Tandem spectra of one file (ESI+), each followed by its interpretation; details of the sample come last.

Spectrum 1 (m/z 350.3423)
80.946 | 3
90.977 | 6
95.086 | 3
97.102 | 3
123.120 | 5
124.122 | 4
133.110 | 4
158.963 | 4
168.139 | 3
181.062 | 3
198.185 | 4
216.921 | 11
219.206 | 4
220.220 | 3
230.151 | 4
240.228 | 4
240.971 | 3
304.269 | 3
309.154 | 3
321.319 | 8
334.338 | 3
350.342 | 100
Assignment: Small ions: 97.102 C7H13+, 95.086 C7H11+. Retention 587 s.

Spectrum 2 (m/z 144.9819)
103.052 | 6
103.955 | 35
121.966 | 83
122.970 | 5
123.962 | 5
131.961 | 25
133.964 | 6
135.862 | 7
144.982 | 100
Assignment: Likely inorganic or metal-containing ion. Estimated probability 0.80. Retention 542 s.

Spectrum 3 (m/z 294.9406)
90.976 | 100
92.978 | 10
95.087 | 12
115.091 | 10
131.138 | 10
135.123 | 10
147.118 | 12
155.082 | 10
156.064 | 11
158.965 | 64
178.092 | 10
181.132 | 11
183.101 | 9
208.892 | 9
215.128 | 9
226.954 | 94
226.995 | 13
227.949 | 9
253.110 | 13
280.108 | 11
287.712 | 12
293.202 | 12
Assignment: Unassigned. Retention 594 s.

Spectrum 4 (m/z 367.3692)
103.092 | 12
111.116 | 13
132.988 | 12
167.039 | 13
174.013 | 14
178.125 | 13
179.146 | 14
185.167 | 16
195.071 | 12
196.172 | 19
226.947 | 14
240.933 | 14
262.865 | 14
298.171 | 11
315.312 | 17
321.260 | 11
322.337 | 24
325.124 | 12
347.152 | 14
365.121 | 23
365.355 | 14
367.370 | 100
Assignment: Ion formula probably C23H47N2O+. Some main peaks are unassigned, so the spectrum may be mixed. Retention 560 s.

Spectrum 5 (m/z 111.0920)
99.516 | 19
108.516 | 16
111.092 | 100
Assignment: Composition C6H11N2+; not identified further. A better scan would help confirm this. Retention 588 s.

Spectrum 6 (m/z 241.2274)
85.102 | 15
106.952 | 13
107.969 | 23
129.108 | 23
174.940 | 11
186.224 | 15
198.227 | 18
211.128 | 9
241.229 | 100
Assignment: Ion formula probably C14H29N2O+. A better scan would help confirm this. Retention 567 s.

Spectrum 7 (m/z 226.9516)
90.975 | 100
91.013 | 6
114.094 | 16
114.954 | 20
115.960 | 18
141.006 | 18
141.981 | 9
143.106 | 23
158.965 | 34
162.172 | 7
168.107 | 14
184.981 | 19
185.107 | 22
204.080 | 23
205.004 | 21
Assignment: Likely inorganic or metal-containing ion. A better scan would help confirm this. Estimated probability 0.78. Retention 541 s.

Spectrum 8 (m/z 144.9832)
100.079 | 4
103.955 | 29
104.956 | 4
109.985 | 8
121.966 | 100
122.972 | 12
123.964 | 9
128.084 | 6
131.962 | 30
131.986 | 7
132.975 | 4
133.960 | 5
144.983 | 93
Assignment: Likely inorganic or metal-containing ion. A better scan would help confirm this. Estimated probability 0.68. Retention 577 s.

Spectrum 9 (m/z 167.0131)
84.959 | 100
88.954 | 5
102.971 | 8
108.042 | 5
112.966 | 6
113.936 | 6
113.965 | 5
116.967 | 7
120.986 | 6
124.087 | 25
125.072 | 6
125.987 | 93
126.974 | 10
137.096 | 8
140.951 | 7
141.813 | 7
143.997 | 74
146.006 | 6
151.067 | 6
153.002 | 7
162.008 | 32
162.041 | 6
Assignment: Reads as calcium adduct ion (CaC5H7N2O2+). Estimated probability 0.86. Retention 601 s.

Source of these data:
Organism: Homo sapiens
Instrument: maXis
Preparation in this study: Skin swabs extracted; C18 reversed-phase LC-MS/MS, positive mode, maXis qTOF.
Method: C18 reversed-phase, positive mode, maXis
Material: skin swab
Dataset: Skin of the Hadza - C18-LC-MS/MS Positive Polarity
Keywords: food, honey, plants, environment
Repository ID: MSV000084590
